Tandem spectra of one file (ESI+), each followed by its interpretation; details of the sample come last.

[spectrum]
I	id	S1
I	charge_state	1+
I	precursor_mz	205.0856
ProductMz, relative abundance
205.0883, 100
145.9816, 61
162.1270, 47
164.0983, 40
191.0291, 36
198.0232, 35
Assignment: Ion formula probably C12H13O3+. Observed at 25.9 min.

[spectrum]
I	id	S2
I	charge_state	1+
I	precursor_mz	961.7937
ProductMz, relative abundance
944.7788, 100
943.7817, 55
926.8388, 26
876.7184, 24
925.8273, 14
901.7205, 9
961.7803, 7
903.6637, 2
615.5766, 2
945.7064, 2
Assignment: Ion formula probably C54H110N2O9P+. Observed at 26.7 min.

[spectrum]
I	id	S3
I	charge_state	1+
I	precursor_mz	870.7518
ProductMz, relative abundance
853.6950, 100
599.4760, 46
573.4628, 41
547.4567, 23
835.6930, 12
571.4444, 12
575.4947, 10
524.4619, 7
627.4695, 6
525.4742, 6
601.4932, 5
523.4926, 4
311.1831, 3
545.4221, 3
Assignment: Ion formula probably C55H100NO6+. Much of the strong signal is not assigned to this ion. Observed at 26.7 min.

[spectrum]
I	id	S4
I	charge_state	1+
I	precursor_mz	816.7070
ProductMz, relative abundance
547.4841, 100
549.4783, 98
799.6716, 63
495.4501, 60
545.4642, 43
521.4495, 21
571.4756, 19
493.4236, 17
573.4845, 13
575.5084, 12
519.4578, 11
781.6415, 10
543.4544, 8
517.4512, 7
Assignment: Ion formula C51H94NO6+; adduct and structure open. Observed at 26.4 min.

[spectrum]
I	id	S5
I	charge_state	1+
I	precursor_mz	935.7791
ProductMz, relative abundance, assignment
850.6821, 100, C53H90N2O6+•
918.8774, 85, 
875.7293, 44, 
877.7706, 32, 
562.5347, 28, C40H68N+
561.5723, 20, C37H73N2O+
900.7745, 14, 
650.6558, 14, 
917.7664, 12, C59H101N2O5+
660.6402, 10, 
649.8044, 9, 
663.5766, 8, 
587.4343, 7, 
664.5490, 7, C40H74NO6+
Assignment: Ion formula probably C59H103N2O6+. Another ion of the same compound would help confirm this. Observed at 26.7 min.

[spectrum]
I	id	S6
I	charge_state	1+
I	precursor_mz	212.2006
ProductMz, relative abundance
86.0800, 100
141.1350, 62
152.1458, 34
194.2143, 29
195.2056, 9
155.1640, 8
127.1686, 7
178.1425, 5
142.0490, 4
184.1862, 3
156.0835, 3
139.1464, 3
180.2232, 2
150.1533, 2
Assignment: Ion formula probably C13H26NO+. Much of the strong signal is not assigned to this ion. Observed at 25.9 min.

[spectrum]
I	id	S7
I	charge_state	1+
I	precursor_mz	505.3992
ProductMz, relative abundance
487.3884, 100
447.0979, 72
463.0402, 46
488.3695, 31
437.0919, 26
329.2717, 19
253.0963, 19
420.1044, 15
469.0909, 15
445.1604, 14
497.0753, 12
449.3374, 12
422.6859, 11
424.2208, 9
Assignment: Ion formula C30H53N2O4+; adduct and structure open. Observed at 26.2 min.

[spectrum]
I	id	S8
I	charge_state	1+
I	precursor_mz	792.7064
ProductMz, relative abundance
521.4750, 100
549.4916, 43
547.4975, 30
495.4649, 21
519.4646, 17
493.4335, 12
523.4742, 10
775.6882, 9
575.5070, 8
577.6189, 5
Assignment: Ion formula probably C49H94NO6+. Observed at 26.6 min.

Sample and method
Organism or sample type: Homo sapiens
Acquired on: LTQ Orbitrap Velos
Run details: method: positive ion mode lipidomics, LC-MS/MS; material: cultured cells (lipid extract); time: 24 h post infection; strain: Huh7 cell line; treatment: mock infection
Project: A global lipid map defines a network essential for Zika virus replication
Tags: lipidomics, Zika virus
